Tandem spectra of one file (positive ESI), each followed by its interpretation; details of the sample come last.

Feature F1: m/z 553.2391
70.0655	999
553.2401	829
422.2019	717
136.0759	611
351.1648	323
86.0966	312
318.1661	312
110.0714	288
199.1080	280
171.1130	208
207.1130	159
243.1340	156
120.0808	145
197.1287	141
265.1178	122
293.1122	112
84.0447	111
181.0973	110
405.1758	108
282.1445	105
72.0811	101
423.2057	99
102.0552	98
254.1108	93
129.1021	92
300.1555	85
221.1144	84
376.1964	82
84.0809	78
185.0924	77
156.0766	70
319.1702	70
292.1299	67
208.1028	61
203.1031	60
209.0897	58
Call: Low-mass fragments fit 171.1130 C8H15N2O2+, 136.0759 C8H10NO+, 120.0808 C8H10N+, 110.0714 C5H8N3+, 86.0966 C5H12N+, 84.0447 C4H6NO+, 72.0811 C4H10N+, 70.0655 C4H8N+. Often a marker: 136.0759 (tyrosine immonium), 110.0714 (histidine immonium), 86.0966 (leucine or isoleucine immonium); isomers are possible. Eluted at 2.3 min.

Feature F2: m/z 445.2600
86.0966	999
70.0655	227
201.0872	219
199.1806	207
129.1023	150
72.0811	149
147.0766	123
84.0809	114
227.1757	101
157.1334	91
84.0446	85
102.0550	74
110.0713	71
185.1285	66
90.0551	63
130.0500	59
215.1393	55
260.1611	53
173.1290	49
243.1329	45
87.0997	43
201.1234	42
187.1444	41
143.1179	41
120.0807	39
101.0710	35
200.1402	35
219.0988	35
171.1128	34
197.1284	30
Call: Low-mass fragments fit 147.0766 C5H11N2O3+, 110.0713 C5H8N3+, 102.0550 C4H8NO2+, 86.0966 C5H12N+, 84.0809 C5H10N+, 84.0446 C4H6NO+, 72.0811 C4H10N+, 70.0655 C4H8N+. Often a marker: 86.0966 (leucine or isoleucine immonium), 70.0655 (proline immonium); isomers are possible. Eluted at 2.3 min.

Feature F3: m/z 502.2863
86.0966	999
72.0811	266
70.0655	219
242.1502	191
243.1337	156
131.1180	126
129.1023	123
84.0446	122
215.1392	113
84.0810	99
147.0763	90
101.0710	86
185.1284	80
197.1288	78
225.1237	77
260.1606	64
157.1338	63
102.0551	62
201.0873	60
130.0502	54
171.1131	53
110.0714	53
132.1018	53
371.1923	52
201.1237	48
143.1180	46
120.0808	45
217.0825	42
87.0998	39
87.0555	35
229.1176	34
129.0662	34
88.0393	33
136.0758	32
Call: Tentative composition C22H40N5O8+. Eluted at 2.3 min.

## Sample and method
Source: Mus musculus
Mass spectrometer: Q Exactive
This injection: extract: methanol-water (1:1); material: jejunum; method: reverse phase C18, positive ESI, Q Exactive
Study: ABX 3D Mouse Plates 1-16
